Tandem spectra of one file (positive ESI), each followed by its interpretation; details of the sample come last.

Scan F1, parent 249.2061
strong (>30%): 115.1117 [C7H15O+] 117.0910 [C6H13O2+] 173.1536 [C10H21O2+]
medium (5-30%): 97.1010 [C7H13+] 107.0855 [C8H11+] 119.0856 [C9H11+] 133.1011 [C10H13+] 189.1639 231.1378 231.1738
Result: C13H29O4+; most likely C13H28O4 as [M+H]+. No structure assigned. Likely class: Organooxygen compounds. Retention time: 5.3 min.

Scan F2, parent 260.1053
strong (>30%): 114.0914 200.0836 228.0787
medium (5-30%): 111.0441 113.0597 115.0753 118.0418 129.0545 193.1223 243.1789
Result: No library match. Formula: undetermined. Losses from the precursor: CH4O to 228.0787, C2H4O2 to 200.0836. Low-mass fragments fit 129.0545 C6H9O3+, 115.0753 C6H11O2+, 114.0914 C6H12NO+, 113.0597 C6H9O2+, 111.0441 C6H7O2+. Retention time: 5.3 min.

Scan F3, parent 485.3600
strong (>30%): 114.0913 [C6H12NO+] 208.1331 [C12H18NO2+] 339.2277 [C18H31N2O4+]
medium (5-30%): 95.0491 [C6H7O+] 96.0807 [C6H10N+] 132.1018 [C6H14NO2+] 228.1594 [C12H22NO3+] 341.2433 [C18H33N2O4+] 357.2382 [C18H33N2O5+] 485.3595 [precursor]
Result: [M+H]+ of C26H48N2O6; a weak lead is O=C(O)CCCCCNC(=O)CCCCCCCCCCCCC(=O)NCCCCCC(=O)O or something close to it. Likely class: Fatty Acyls. Retention time: 5.3 min.

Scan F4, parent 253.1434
strong (>30%): 95.0491 [C6H7O+] 105.0334 [C7H5O+] 127.0753 [C7H11O2+] 217.1586 235.0752 253.1435 [precursor]
medium (5-30%): 107.0854 [C8H11+] 159.1168 [C12H15+] 175.1480 [C13H19+] 235.1691
Result: Tentative composition C14H21O4+. Retention time: 5.4 min.

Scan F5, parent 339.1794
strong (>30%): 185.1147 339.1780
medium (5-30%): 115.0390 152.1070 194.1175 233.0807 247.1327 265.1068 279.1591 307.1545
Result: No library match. Formula: undetermined. Losses from the precursor: C2H4O2 to 279.1591. Low-mass fragments fit 152.1070 C9H14NO+, 115.0390 C5H7O3+. Retention time: 5.5 min.

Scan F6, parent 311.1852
strong (>30%): 209.1172 [C12H17O3+] 237.1121 [C13H17O4+]
medium (5-30%): 153.0546 [C8H9O3+] 191.1065 [C12H15O2+] 255.1227 [C13H19O5+] 293.1747 [C17H25O4+]
weak (<5%): 111.0440 [C6H7O2+] 181.0494 181.1222 311.1879 [precursor]
Result: C17H27O5+; most likely C17H26O5 as [M+H]+. No structure assigned. Retention time: 5.5 min.

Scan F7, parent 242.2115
strong (>30%): 95.0855 [C7H11+] 242.2107 [precursor]
medium (5-30%): 81.0700 [C6H9+] 83.0856 [C6H11+] 93.0699 [C7H9+] 105.0335 109.1012 [C8H13+] 114.0913 [C6H12NO+] 175.1480 [C13H19+] 210.1852 [C13H24NO+]
Result: [M+H]+ of C14H27NO2; a weak lead is methyl (Z)-13-aminotridec-8-enoate, COC(=O)CCCCCCC=CCCCCN or something close to it. Retention time: 5.5 min.
Ranked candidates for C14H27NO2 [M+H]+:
methyl (Z)-13-aminotridec-8-enoate, COC(=O)CCCCCCC=CCCCCN, p=54%
not listed, p=46%

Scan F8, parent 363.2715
strong (>30%): 111.1168 [C8H15+] 265.1620 [C16H25OS+] 363.2716 [precursor]
medium (5-30%): 85.1012 [C6H13+] 147.0803 [C10H11O+] 165.0909 167.0524 [C9H11OS+] 181.0680 [C10H13OS+] 195.0837 [C11H15OS+] 249.1096
Result: Tentative composition C23H39OS+. Retention time: 5.6 min.

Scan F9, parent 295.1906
strong (>30%): 85.0285 [C4H5O2+] 101.0233 [C4H5O3+] 175.1117 [C12H15O+] 193.1223 [C12H17O2+] 221.1173 [C13H17O3+] 295.1908 [precursor]
medium (5-30%): 133.1012 [C10H13+] 139.1117 [C9H15O+] 179.1067 [C11H15O2+] 239.1278 [C13H19O4+]
Result: C17H27O4+; most likely C17H26O4 as [M+H]+. No structure assigned. Retention time: 5.7 min.

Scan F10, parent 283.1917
strong (>30%): 95.0855 [C7H11+] 107.0855 [C8H11+] 109.1011 [C8H13+] 121.1011 [C9H13+] 123.1167 [C9H15+] 163.1480 [C12H19+] 165.1637 [C12H21+] 205.1586 [C14H21O+] 209.1533 [C13H21O2+] 283.1907 [precursor]
Result: C16H27O4+; most likely C16H26O4 as [M+H]+. No structure assigned. Retention time: 5.8 min.

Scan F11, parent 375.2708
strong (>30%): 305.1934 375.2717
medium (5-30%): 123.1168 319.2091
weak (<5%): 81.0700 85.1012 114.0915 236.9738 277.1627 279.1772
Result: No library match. Formula: undetermined. Losses from the precursor: C4H8 to 319.2091. Low-mass fragments fit 123.1168 C9H15+, 114.0915 C6H12NO+, 85.1012 C6H13+, 81.0700 C6H9+. Retention time: 5.9 min.

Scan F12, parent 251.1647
strong (>30%): 251.1640 [precursor]
medium (5-30%): 97.0647 [C6H9O+] 149.0233 149.0960 [C10H13O+] 167.1066 [C10H15O2+]
weak (<5%): 109.1012 [C8H13+] 121.1011 [C9H13+] 177.0908 [C11H13O2+] 195.1010 [C11H15O3+] 233.1897
Result: Composition C15H23O3+; not identified further. Retention time: 5.9 min.

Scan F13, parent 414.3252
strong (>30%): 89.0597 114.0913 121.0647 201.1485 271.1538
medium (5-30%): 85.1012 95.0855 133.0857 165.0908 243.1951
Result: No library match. Formula: undetermined. Low-mass fragments fit 121.0647 C8H9O+, 114.0913 C6H12NO+, 95.0855 C7H11+, 89.0597 C4H9O2+, 85.1012 C6H13+. Commonly read as 89.0597 (polyethylene glycol unit), though other structures fit. Retention time: 6.1 min.

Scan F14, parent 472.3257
strong (>30%): 114.0913 117.0547 [C5H9O3+] 209.1173 [C12H17O3+] 237.1119 [C13H17O4+]
medium (5-30%): 121.0647 [C8H9O+] 196.1330 [C11H18NO2+] 224.1279 [C12H18NO3+] 233.1910 [C16H25O+] 256.1539 [C13H22NO4+] 293.1750
Result: Tentative composition C25H46NO7+. This scan alone may not settle the call. Retention time: 6.1 min.

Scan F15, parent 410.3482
strong (>30%): 89.0597 133.0859
medium (5-30%): 85.1012 [C6H13+] 177.1122 186.1488 [C10H20NO2+] 239.1489 [C10H23O6+] 346.2741 378.3003 393.3210 [C21H45O6+]
weak (<5%): 243.2319
Result: [M+NH4]+ of C21H44O6; a weak lead is 2-[2-[2-[2-(2-undecoxyethoxy)ethoxy]ethoxy]ethoxy]ethanol, CCCCCCCCCCCOCCOCCOCCOCCOCCO or something close to it. Likely class: Organooxygen compounds. Retention time: 6.2 min.
Ranked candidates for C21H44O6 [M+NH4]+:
2-[2-[2-[2-(2-undecoxyethoxy)ethoxy]ethoxy]ethoxy]ethanol, CCCCCCCCCCCOCCOCCOCCOCCOCCO, p=64%
CC(C)CCCCCCCCOCCOCCOCCOCCOCCO, p=5%
not listed, p=31%

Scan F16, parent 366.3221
strong (>30%): 89.0597 133.0859 195.1226 [C8H19O5+] 349.2953 [C19H41O5+]
medium (5-30%): 85.1012 [C6H13+] 107.0703 [C4H11O3+] 154.1226 [C9H16NO+] 177.1121 186.1487 [C10H20NO2+] 200.1644 [C11H22NO2+]
Result: [M+NH4]+ of C19H40O5; a weak lead is 2-[2-[2-(2-undecoxyethoxy)ethoxy]ethoxy]ethanol, CCCCCCCCCCCOCCOCCOCCOCCO or something close to it. Likely class: Organooxygen compounds. Retention time: 6.2 min.
Ranked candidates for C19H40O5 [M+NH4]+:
2-[2-[2-(2-undecoxyethoxy)ethoxy]ethoxy]ethanol, CCCCCCCCCCCOCCOCCOCCOCCO, p=27%
not listed, p=73%

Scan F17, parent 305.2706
strong (>30%): 89.0598
medium (5-30%): 85.1012 [C6H13+] 95.0856 [C7H11+] 107.0856 [C8H11+] 109.1014 [C8H13+] 121.1013 [C9H13+] 133.0858 151.0964 [C6H15O4+] 269.2254 287.2372
Result: [M+H]+ of C17H36O4; a weak lead is 2-[2-(2-undecoxyethoxy)ethoxy]ethanol, CCCCCCCCCCCOCCOCCOCCO or something close to it. Likely class: Organooxygen compounds. Retention time: 6.2 min.
Ranked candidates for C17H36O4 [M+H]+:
2-[2-(2-undecoxyethoxy)ethoxy]ethanol, CCCCCCCCCCCOCCOCCOCCO, p=66%
2-[2-[2-(8-methyldecoxy)ethoxy]ethoxy]ethanol, CCC(C)CCCCCCCOCCOCCOCCO, p=3%
not listed, p=31%

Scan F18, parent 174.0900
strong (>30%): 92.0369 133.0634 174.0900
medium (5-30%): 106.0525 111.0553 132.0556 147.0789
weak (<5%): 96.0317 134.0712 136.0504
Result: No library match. Formula: undetermined. Losses from the precursor: HCN to 147.0789. Low-mass fragments fit 132.0556 C7H6N3+. Retention time: 6.2 min.

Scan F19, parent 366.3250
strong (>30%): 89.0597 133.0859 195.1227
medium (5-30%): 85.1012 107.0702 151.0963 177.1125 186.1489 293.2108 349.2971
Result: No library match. Formula: undetermined. Low-mass fragments fit 133.0859 C6H13O3+, 107.0702 C4H11O3+, 89.0597 C4H9O2+, 85.1012 C6H13+. Commonly read as 133.0859 (polyethylene glycol unit), 89.0597 (polyethylene glycol unit), though other structures fit. Retention time: 6.2 min.

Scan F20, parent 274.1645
strong (>30%): 114.0914 [C6H12NO+]
medium (5-30%): 96.0808 [C6H10N+] 129.0910 [C7H13O2+] 206.1175 [C12H16NO2+] 210.1122 [C11H16NO3+] 224.1280 [C12H18NO3+] 228.1592 [C12H22NO3+] 242.1385 [C12H20NO4+] 256.1544 [C13H22NO4+] 274.1639 [precursor]
Result: [M+H]+ of C13H23NO5; a weak lead is 6-[(6-methoxy-6-oxohexyl)amino]-6-oxohexanoic acid, COC(=O)CCCCCNC(=O)CCCCC(=O)O or something close to it. Likely class: Fatty Acyls. Retention time: 6.2 min.
Ranked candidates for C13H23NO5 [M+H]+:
6-[(6-methoxy-6-oxohexyl)amino]-6-oxohexanoic acid, COC(=O)CCCCCNC(=O)CCCCC(=O)O, p=18%
O=C(O)CCCCCNC(=O)CCCCCC(=O)O (in silico), p=4%
not listed, p=78%

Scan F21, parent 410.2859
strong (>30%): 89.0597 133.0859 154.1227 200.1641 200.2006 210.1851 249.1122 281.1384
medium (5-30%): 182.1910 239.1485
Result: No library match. Formula: undetermined. Low-mass fragments fit 154.1227 C9H16NO+, 133.0859 C6H13O3+, 89.0597 C4H9O2+. Commonly read as 133.0859 (polyethylene glycol unit), 89.0597 (polyethylene glycol unit), though other structures fit. Retention time: 6.3 min.

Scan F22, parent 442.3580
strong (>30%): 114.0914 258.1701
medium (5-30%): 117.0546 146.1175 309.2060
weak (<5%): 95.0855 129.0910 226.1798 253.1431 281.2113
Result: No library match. Formula: undetermined. Low-mass fragments fit 146.1175 C7H16NO2+, 117.0546 C5H9O3+, 114.0914 C6H12NO+. Retention time: 6.3 min.

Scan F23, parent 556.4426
strong (>30%): 114.0913
medium (5-30%): 89.0597 [C4H9O2+] 133.0858 [C6H13O3+] 242.1748 [C13H24NO3+] 244.1542 [C12H22NO4+]
weak (<5%): 85.1012 [C6H13+] 95.0854 109.1011 [C8H13+] 177.1122 [C8H17O4+] 258.1698
Result: Tentative composition C28H62NO9+. Retention time: 6.3 min.

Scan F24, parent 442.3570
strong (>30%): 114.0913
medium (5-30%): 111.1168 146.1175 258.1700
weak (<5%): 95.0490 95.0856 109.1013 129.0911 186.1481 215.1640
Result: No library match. Formula: undetermined. Low-mass fragments fit 146.1175 C7H16NO2+, 114.0913 C6H12NO+, 111.1168 C8H15+. Retention time: 6.3 min.

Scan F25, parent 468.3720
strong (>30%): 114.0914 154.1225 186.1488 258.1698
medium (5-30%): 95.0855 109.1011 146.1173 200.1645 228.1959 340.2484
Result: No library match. Formula: undetermined. Low-mass fragments fit 154.1225 C9H16NO+, 114.0914 C6H12NO+, 109.1011 C8H13+, 95.0855 C7H11+. Retention time: 6.3 min.

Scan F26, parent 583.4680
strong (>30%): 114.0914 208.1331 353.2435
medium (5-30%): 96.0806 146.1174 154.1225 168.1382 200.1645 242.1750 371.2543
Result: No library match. Ranked ion formulas (unconfirmed): C33H63N2O6+ (100% of fragment height). Low-mass fragments fit 146.1174 C7H16NO2+, 114.0914 C6H12NO+, 96.0806 C6H10N+. Retention time: 6.4 min.

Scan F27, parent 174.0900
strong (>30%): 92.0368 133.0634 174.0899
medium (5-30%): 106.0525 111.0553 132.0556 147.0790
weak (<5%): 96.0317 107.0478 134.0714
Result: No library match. Formula: undetermined. Losses from the precursor: HCN to 147.0790. Low-mass fragments fit 132.0556 C7H6N3+. Retention time: 6.4 min.

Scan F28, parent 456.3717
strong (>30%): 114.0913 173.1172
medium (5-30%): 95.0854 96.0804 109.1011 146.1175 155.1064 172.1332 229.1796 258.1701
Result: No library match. Formula: undetermined. Low-mass fragments fit 172.1332 C9H18NO2+, 146.1175 C7H16NO2+, 114.0913 C6H12NO+, 109.1011 C8H13+, 96.0804 C6H10N+, 95.0854 C7H11+. Retention time: 6.4 min.

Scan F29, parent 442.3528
strong (>30%): 96.0807 [C6H10N+] 114.0914 [C6H12NO+] 224.1282 [C12H18NO3+] 256.1544 [C13H22NO4+]
medium (5-30%): 111.0441 [C6H7O2+] 129.0910 [C7H13O2+] 178.1228 [C11H16NO+] 206.1176 [C12H16NO2+] 228.1595 [C12H22NO3+] 442.3522 [precursor]
Result: Tentative composition C25H48NO5+. Likely class: Fatty Acyls. Retention time: 6.5 min.

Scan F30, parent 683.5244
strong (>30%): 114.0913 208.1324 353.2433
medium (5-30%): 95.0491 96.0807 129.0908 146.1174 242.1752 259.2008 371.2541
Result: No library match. Formula: undetermined. Low-mass fragments fit 114.0913 C6H12NO+, 96.0807 C6H10N+, 95.0491 C6H7O+. Retention time: 6.5 min.

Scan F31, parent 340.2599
strong (>30%): 209.1649 [C12H21N2O+] 322.2489 [C18H32N3O2+] 340.2600 [precursor]
medium (5-30%): 96.0807 [C6H10N+] 113.1074 [C6H13N2+] 114.0913 [C6H12NO+] 226.1905 [C12H24N3O+] 227.1753 [C12H23N2O2+]
weak (<5%): 133.1014 [C10H13+] 212.2008
Result: [M+H]+ of C18H33N3O3; a weak lead is O=C1CCCCCNC(=O)CCCCCNC(=O)CCCCCN1 or something close to it. Likely class: Lactams. Retention time: 6.5 min.
Ranked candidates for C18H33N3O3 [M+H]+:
O=C1CCCCCNC(=O)CCCCCNC(=O)CCCCCN1, p=44%
not listed, p=56%

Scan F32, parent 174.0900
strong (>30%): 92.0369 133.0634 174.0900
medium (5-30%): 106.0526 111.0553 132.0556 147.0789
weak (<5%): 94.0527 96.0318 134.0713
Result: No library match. Formula: undetermined. Losses from the precursor: HCN to 147.0789. Low-mass fragments fit 132.0556 C7H6N3+. Retention time: 6.5 min.

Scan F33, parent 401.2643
strong (>30%): 114.0914 [C6H12NO+] 242.1751 [C13H24NO3+]
medium (5-30%): 129.0909 [C7H13O2+] 146.1174 [C7H16NO2+] 241.1918 [C13H25N2O2+] 259.2015 [C13H27N2O3+] 369.2383 [C19H33N2O5+] 401.2640 [precursor]
weak (<5%): 96.0808 111.0440
Result: [M+H]+ of C20H36N2O6; a weak lead is COC(=O)CCCCCNC(=O)CCCCC(=O)NCCCCCC(=O)OC or something close to it. Likely class: Fatty Acyls. Retention time: 6.5 min.

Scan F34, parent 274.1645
strong (>30%): 114.0914 [C6H12NO+]
medium (5-30%): 96.0807 [C6H10N+] 129.0909 [C7H13O2+] 206.1178 [C12H16NO2+] 210.1126 [C11H16NO3+] 224.1284 [C12H18NO3+] 228.1593 [C12H22NO3+] 242.1387 [C12H20NO4+] 256.1542 [C13H22NO4+] 274.1637 [precursor]
Result: [M+H]+ of C13H23NO5; a weak lead is 6-[(6-methoxy-6-oxohexyl)amino]-6-oxohexanoic acid, COC(=O)CCCCCNC(=O)CCCCC(=O)O or something close to it. Likely class: Fatty Acyls. Retention time: 6.5 min.
Ranked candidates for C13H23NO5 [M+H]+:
6-[(6-methoxy-6-oxohexyl)amino]-6-oxohexanoic acid, COC(=O)CCCCCNC(=O)CCCCC(=O)O, p=18%
O=C(O)CCCCCNC(=O)CCCCCC(=O)O (in silico), p=4%
not listed, p=78%

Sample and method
Source given for the study: environmental samples
Instrument: Q Exactive
Study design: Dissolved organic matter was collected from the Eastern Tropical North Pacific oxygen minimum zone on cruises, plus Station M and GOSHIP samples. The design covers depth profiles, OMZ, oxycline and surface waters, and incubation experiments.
Extract: solid phase extraction (PPL), methanol
Material: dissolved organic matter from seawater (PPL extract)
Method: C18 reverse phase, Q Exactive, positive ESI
Title: Lab ETNP 2017 and 2018
Tags: DOM, marine metabolomes
